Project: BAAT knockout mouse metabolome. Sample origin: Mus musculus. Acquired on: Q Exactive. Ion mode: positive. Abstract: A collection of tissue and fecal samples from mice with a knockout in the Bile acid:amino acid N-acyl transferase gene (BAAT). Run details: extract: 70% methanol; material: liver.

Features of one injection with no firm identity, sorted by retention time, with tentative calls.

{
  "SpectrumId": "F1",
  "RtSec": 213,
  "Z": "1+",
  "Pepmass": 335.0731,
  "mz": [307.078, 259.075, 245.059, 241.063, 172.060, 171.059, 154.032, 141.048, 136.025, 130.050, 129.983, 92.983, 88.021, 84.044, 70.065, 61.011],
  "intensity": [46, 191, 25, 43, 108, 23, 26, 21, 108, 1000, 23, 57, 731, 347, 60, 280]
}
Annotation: Small ions: 172.060 C7H10NO4+, 130.050 C5H8NO3+, 84.044 C4H6NO+, 70.065 C4H8N+. Often a marker: 84.044 (glutamate or glutamine fragment); isomers are possible. No confident formula. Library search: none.

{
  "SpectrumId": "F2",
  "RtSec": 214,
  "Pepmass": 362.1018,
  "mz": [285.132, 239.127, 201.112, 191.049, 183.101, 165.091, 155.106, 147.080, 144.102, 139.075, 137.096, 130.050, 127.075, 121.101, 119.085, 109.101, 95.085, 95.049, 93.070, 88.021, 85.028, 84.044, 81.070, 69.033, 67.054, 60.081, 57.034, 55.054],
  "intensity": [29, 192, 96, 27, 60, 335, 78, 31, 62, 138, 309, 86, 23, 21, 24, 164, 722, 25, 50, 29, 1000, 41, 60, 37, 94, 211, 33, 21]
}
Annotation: Tentative formulas, best first: C21H16NO5+, score 0.83. If C21H16NO5+: fragments: 130.050 C5H8NO3+, 93.070 C7H9+, 85.028 C4H5O2+, 84.044 C4H6NO+, 67.054 C5H7+. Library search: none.

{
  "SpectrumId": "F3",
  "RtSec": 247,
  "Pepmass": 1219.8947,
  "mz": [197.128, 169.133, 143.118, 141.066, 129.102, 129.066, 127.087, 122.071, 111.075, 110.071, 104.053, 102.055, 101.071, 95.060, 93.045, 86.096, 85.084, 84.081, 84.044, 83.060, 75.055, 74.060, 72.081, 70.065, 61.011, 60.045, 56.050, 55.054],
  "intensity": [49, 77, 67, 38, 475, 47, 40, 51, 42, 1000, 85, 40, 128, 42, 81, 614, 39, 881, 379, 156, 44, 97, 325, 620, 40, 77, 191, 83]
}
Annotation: Small ions: 169.133 C9H17N2O+, 143.118 C7H15N2O+, 122.071 C6H8N3+, 110.071 C5H8N3+, 101.071 C4H9N2O+, 93.045 C5H5N2+, 86.096 C5H12N+, 84.081 C5H10N+, 84.044 C4H6NO+, 83.060 C4H7N2+, 74.060 C3H8NO+, 72.081 C4H10N+, 70.065 C4H8N+, 60.045 C2H6NO+, 56.050 C3H6N+, 55.054 C4H7+. Often a marker: 110.071 (histidine immonium), 86.096 (leucine or isoleucine immonium), 84.081 (lysine or pipecolate immonium); isomers are possible. No confident formula. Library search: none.

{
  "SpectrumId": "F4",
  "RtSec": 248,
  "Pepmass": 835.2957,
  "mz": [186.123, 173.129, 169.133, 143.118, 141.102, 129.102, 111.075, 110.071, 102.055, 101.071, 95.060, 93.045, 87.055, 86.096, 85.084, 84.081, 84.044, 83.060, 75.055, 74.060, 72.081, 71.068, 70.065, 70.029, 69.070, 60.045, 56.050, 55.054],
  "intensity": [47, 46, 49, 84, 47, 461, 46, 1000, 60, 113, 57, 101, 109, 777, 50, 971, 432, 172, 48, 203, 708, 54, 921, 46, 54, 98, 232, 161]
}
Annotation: Small ions: 143.118 C7H15N2O+, 110.071 C5H8N3+, 102.055 C4H8NO2+, 101.071 C4H9N2O+, 95.060 C5H7N2+, 93.045 C5H5N2+, 87.055 C3H7N2O+, 86.096 C5H12N+, 84.081 C5H10N+, 84.044 C4H6NO+, 83.060 C4H7N2+, 74.060 C3H8NO+, 72.081 C4H10N+, 70.065 C4H8N+, 69.070 C5H9+, 60.045 C2H6NO+, 56.050 C3H6N+, 55.054 C4H7+. Often a marker: 110.071 (histidine immonium), 86.096 (leucine or isoleucine immonium), 84.081 (lysine or pipecolate immonium); isomers are possible. No confident formula. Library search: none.

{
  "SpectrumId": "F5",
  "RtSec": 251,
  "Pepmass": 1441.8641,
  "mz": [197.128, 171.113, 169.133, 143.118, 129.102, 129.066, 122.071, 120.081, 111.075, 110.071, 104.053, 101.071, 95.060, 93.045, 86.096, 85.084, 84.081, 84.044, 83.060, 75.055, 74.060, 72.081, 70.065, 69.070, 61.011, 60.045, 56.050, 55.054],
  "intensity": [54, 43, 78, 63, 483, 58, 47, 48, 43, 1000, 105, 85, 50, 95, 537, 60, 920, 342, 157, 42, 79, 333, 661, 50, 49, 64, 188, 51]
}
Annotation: Small ions: 169.133 C9H17N2O+, 143.118 C7H15N2O+, 129.066 C5H9N2O2+, 110.071 C5H8N3+, 101.071 C4H9N2O+, 93.045 C5H5N2+, 86.096 C5H12N+, 84.081 C5H10N+, 84.044 C4H6NO+, 83.060 C4H7N2+, 74.060 C3H8NO+, 72.081 C4H10N+, 70.065 C4H8N+, 69.070 C5H9+, 60.045 C2H6NO+, 56.050 C3H6N+, 55.054 C4H7+. Often a marker: 110.071 (histidine immonium), 86.096 (leucine or isoleucine immonium), 84.081 (lysine or pipecolate immonium); isomers are possible. No confident formula. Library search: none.

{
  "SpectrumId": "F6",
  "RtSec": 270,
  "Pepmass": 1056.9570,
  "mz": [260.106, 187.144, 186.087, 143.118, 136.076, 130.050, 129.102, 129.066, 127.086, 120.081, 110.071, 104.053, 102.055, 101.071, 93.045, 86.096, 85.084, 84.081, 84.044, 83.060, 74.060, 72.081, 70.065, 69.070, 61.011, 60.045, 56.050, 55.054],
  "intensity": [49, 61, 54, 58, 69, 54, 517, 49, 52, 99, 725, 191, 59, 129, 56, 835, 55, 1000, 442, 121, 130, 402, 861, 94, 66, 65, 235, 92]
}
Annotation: Small ions: 143.118 C7H15N2O+, 130.050 C5H8NO3+, 127.086 C6H11N2O+, 110.071 C5H8N3+, 102.055 C4H8NO2+, 101.071 C4H9N2O+, 93.045 C5H5N2+, 86.096 C5H12N+, 84.081 C5H10N+, 84.044 C4H6NO+, 83.060 C4H7N2+, 74.060 C3H8NO+, 72.081 C4H10N+, 70.065 C4H8N+, 69.070 C5H9+, 60.045 C2H6NO+, 56.050 C3H6N+, 55.054 C4H7+. Often a marker: 110.071 (histidine immonium), 86.096 (leucine or isoleucine immonium), 84.081 (lysine or pipecolate immonium); isomers are possible. No confident formula. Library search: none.

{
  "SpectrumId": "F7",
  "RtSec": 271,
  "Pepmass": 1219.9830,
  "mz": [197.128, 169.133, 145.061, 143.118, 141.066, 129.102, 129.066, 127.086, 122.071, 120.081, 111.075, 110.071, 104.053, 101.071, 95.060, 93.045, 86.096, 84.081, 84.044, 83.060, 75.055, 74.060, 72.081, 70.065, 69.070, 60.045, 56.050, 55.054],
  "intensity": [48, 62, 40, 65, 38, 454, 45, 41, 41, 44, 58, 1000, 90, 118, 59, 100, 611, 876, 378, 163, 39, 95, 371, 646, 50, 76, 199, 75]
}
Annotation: Small ions: 169.133 C9H17N2O+, 143.118 C7H15N2O+, 110.071 C5H8N3+, 101.071 C4H9N2O+, 95.060 C5H7N2+, 93.045 C5H5N2+, 86.096 C5H12N+, 84.081 C5H10N+, 84.044 C4H6NO+, 83.060 C4H7N2+, 74.060 C3H8NO+, 72.081 C4H10N+, 70.065 C4H8N+, 69.070 C5H9+, 60.045 C2H6NO+, 56.050 C3H6N+, 55.054 C4H7+. Often a marker: 110.071 (histidine immonium), 86.096 (leucine or isoleucine immonium), 84.081 (lysine or pipecolate immonium); isomers are possible. No confident formula. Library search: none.

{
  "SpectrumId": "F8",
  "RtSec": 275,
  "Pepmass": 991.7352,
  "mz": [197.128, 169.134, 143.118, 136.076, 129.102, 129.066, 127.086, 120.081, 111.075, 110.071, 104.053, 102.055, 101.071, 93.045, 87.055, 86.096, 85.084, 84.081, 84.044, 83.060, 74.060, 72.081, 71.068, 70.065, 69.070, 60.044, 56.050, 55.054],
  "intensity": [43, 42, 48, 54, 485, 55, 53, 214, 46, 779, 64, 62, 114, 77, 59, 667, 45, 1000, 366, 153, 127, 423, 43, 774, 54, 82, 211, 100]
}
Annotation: Small ions: 129.066 C5H9N2O2+, 127.086 C6H11N2O+, 110.071 C5H8N3+, 102.055 C4H8NO2+, 101.071 C4H9N2O+, 93.045 C5H5N2+, 87.055 C3H7N2O+, 86.096 C5H12N+, 84.081 C5H10N+, 84.044 C4H6NO+, 83.060 C4H7N2+, 74.060 C3H8NO+, 72.081 C4H10N+, 70.065 C4H8N+, 69.070 C5H9+, 60.044 C2H6NO+, 56.050 C3H6N+, 55.054 C4H7+. Often a marker: 110.071 (histidine immonium), 86.096 (leucine or isoleucine immonium), 84.081 (lysine or pipecolate immonium); isomers are possible. No confident formula. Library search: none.

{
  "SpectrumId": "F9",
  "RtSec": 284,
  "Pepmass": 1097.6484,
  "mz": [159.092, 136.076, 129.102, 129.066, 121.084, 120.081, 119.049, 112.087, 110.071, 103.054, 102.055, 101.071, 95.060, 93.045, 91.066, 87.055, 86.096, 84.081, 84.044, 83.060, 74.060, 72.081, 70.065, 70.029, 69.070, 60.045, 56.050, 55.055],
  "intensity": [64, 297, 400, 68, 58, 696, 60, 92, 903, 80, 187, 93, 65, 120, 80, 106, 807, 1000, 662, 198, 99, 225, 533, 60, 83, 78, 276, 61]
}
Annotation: Ion formula probably C50H87N12O15+. The selected precursor is its M+2 isotope peak.

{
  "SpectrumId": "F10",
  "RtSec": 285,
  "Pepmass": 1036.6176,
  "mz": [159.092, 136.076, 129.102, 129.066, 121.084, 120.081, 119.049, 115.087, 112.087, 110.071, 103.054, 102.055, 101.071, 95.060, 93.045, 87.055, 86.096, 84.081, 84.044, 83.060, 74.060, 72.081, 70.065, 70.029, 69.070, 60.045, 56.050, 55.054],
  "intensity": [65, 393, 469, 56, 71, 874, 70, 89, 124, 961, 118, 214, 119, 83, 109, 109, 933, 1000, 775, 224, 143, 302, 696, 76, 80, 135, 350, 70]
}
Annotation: Small ions: 159.092 C10H11N2+, 129.066 C5H9N2O2+, 115.087 C5H11N2O+, 112.087 C5H10N3+, 110.071 C5H8N3+, 103.054 C8H7+, 102.055 C4H8NO2+, 101.071 C4H9N2O+, 95.060 C5H7N2+, 93.045 C5H5N2+, 87.055 C3H7N2O+, 86.096 C5H12N+, 84.081 C5H10N+, 84.044 C4H6NO+, 83.060 C4H7N2+, 74.060 C3H8NO+, 72.081 C4H10N+, 70.065 C4H8N+, 70.029 C3H4NO+, 69.070 C5H9+, 60.045 C2H6NO+, 56.050 C3H6N+, 55.054 C4H7+. Often a marker: 110.071 (histidine immonium), 86.096 (leucine or isoleucine immonium), 84.081 (lysine or pipecolate immonium); isomers are possible. No confident formula. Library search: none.

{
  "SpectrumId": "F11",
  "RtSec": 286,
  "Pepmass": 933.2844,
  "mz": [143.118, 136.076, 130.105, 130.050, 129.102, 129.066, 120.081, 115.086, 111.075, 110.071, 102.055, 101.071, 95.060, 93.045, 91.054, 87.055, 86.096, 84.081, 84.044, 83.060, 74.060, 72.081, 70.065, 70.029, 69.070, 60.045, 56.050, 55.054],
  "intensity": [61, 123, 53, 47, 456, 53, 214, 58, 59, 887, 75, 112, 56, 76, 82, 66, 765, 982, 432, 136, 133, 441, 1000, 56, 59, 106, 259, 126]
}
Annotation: Small ions: 143.118 C7H15N2O+, 129.066 C5H9N2O2+, 115.086 C5H11N2O+, 110.071 C5H8N3+, 102.055 C4H8NO2+, 101.071 C4H9N2O+, 95.060 C5H7N2+, 93.045 C5H5N2+, 91.054 C7H7+, 87.055 C3H7N2O+, 86.096 C5H12N+, 84.081 C5H10N+, 84.044 C4H6NO+, 83.060 C4H7N2+, 74.060 C3H8NO+, 72.081 C4H10N+, 70.065 C4H8N+, 70.029 C3H4NO+, 69.070 C5H9+, 60.045 C2H6NO+, 56.050 C3H6N+, 55.054 C4H7+. Often a marker: 110.071 (histidine immonium), 86.096 (leucine or isoleucine immonium), 84.081 (lysine or pipecolate immonium); isomers are possible. No confident formula. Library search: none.

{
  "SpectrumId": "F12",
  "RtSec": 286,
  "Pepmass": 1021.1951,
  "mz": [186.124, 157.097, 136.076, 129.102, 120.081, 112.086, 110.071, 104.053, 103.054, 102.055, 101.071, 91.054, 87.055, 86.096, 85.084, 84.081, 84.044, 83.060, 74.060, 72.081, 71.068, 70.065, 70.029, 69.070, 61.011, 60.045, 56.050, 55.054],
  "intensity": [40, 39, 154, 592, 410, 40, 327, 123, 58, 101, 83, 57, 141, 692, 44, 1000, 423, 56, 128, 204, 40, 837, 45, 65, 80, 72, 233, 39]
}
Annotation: Small ions: 110.071 C5H8N3+, 103.054 C8H7+, 102.055 C4H8NO2+, 101.071 C4H9N2O+, 91.054 C7H7+, 87.055 C3H7N2O+, 86.096 C5H12N+, 84.081 C5H10N+, 84.044 C4H6NO+, 83.060 C4H7N2+, 74.060 C3H8NO+, 72.081 C4H10N+, 70.065 C4H8N+, 69.070 C5H9+, 60.045 C2H6NO+, 56.050 C3H6N+. Often a marker: 110.071 (histidine immonium), 86.096 (leucine or isoleucine immonium), 84.081 (lysine or pipecolate immonium); isomers are possible. No confident formula. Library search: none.

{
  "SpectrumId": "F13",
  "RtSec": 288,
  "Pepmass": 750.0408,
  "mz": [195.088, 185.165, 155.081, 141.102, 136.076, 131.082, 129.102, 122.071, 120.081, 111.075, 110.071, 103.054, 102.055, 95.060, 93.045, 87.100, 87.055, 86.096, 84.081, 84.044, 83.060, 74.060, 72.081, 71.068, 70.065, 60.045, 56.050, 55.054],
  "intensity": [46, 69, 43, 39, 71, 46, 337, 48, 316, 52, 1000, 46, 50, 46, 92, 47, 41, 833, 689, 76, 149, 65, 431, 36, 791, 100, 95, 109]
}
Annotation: Small ions: 110.071 C5H8N3+, 93.045 C5H5N2+, 86.096 C5H12N+, 84.081 C5H10N+, 84.044 C4H6NO+, 83.060 C4H7N2+, 74.060 C3H8NO+, 72.081 C4H10N+, 70.065 C4H8N+, 60.045 C2H6NO+, 56.050 C3H6N+, 55.054 C4H7+. Often a marker: 110.071 (histidine immonium), 86.096 (leucine or isoleucine immonium), 84.081 (lysine or pipecolate immonium); isomers are possible. No confident formula. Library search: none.

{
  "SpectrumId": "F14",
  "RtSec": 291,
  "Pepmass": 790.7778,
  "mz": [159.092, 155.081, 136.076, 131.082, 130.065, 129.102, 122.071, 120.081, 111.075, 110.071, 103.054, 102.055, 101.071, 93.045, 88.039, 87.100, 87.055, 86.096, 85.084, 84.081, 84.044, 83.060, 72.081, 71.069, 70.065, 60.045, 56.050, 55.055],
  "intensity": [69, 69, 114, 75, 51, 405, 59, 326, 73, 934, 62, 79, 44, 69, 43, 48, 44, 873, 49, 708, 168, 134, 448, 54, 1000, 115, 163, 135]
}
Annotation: Small ions: 159.092 C10H11N2+, 155.081 C7H11N2O2+, 131.082 C5H11N2O2+, 130.065 C9H8N+, 122.071 C6H8N3+, 110.071 C5H8N3+, 103.054 C8H7+, 102.055 C4H8NO2+, 93.045 C5H5N2+, 86.096 C5H12N+, 84.081 C5H10N+, 84.044 C4H6NO+, 83.060 C4H7N2+, 72.081 C4H10N+, 70.065 C4H8N+, 60.045 C2H6NO+, 56.050 C3H6N+, 55.055 C4H7+. Often a marker: 110.071 (histidine immonium), 86.096 (leucine or isoleucine immonium), 84.081 (lysine or pipecolate immonium); isomers are possible. No confident formula. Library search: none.

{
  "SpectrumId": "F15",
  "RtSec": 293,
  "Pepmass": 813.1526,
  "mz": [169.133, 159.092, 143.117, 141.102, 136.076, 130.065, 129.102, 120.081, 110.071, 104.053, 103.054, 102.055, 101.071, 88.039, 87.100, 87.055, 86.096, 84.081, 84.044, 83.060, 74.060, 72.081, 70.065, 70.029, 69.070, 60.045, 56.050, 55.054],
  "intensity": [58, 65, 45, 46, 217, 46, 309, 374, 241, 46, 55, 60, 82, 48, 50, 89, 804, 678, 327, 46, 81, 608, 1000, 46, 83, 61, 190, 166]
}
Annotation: Small ions: 159.092 C10H11N2+, 110.071 C5H8N3+, 103.054 C8H7+, 102.055 C4H8NO2+, 101.071 C4H9N2O+, 87.055 C3H7N2O+, 86.096 C5H12N+, 84.081 C5H10N+, 84.044 C4H6NO+, 74.060 C3H8NO+, 72.081 C4H10N+, 70.065 C4H8N+, 69.070 C5H9+, 60.045 C2H6NO+, 56.050 C3H6N+, 55.054 C4H7+. Often a marker: 110.071 (histidine immonium), 86.096 (leucine or isoleucine immonium), 84.081 (lysine or pipecolate immonium); isomers are possible. No confident formula. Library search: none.

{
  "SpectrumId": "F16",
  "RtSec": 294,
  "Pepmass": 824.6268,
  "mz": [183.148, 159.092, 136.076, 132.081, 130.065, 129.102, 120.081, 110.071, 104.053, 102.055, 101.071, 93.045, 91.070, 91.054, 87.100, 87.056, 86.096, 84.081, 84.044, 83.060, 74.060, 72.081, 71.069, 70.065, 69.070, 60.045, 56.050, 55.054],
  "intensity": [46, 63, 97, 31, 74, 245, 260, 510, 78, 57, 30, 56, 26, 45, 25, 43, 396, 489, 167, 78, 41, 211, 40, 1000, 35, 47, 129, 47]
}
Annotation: Small ions: 159.092 C10H11N2+, 130.065 C9H8N+, 110.071 C5H8N3+, 102.055 C4H8NO2+, 93.045 C5H5N2+, 86.096 C5H12N+, 84.081 C5H10N+, 84.044 C4H6NO+, 83.060 C4H7N2+, 72.081 C4H10N+, 70.065 C4H8N+, 56.050 C3H6N+. Often a marker: 110.071 (histidine immonium), 86.096 (leucine or isoleucine immonium), 84.081 (lysine or pipecolate immonium); isomers are possible. No confident formula. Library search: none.

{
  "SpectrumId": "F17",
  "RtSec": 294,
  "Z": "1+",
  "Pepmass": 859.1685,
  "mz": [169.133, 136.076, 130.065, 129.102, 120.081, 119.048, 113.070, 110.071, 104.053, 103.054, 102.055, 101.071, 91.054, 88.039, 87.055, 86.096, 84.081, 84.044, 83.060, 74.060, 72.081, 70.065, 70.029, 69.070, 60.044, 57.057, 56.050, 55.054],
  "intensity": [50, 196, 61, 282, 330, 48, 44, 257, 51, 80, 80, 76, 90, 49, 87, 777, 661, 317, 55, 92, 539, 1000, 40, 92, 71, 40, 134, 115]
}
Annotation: Small ions: 130.065 C9H8N+, 110.071 C5H8N3+, 103.054 C8H7+, 102.055 C4H8NO2+, 101.071 C4H9N2O+, 91.054 C7H7+, 87.055 C3H7N2O+, 86.096 C5H12N+, 84.081 C5H10N+, 84.044 C4H6NO+, 83.060 C4H7N2+, 74.060 C3H8NO+, 72.081 C4H10N+, 70.065 C4H8N+, 69.070 C5H9+, 60.044 C2H6NO+, 56.050 C3H6N+, 55.054 C4H7+. Often a marker: 110.071 (histidine immonium), 86.096 (leucine or isoleucine immonium), 84.081 (lysine or pipecolate immonium); isomers are possible. No confident formula. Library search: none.

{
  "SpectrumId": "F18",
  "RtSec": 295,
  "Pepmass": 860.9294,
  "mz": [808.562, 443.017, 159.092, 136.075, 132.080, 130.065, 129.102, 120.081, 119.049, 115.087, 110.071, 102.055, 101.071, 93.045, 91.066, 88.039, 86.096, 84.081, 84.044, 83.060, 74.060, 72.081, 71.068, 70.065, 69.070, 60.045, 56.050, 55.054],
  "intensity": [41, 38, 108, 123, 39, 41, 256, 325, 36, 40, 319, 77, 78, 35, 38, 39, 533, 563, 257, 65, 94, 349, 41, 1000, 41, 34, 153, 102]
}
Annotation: Small ions: 159.092 C10H11N2+, 110.071 C5H8N3+, 102.055 C4H8NO2+, 101.071 C4H9N2O+, 86.096 C5H12N+, 84.081 C5H10N+, 84.044 C4H6NO+, 83.060 C4H7N2+, 74.060 C3H8NO+, 72.081 C4H10N+, 70.065 C4H8N+, 56.050 C3H6N+, 55.054 C4H7+. Often a marker: 110.071 (histidine immonium), 86.096 (leucine or isoleucine immonium), 84.081 (lysine or pipecolate immonium); isomers are possible. No confident formula. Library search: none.

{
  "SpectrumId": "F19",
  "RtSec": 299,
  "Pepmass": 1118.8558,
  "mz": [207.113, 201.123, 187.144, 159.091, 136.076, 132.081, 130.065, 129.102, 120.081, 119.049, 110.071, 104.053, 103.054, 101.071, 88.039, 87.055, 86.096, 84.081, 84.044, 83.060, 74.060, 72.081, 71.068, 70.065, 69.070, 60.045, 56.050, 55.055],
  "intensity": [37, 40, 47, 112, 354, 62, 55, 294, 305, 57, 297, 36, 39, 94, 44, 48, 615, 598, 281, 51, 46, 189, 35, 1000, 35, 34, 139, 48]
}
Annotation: Small ions: 159.091 C10H11N2+, 132.081 C9H10N+, 130.065 C9H8N+, 110.071 C5H8N3+, 101.071 C4H9N2O+, 86.096 C5H12N+, 84.081 C5H10N+, 84.044 C4H6NO+, 83.060 C4H7N2+, 72.081 C4H10N+, 70.065 C4H8N+, 56.050 C3H6N+. Often a marker: 110.071 (histidine immonium), 86.096 (leucine or isoleucine immonium), 84.081 (lysine or pipecolate immonium); isomers are possible. No confident formula. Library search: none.
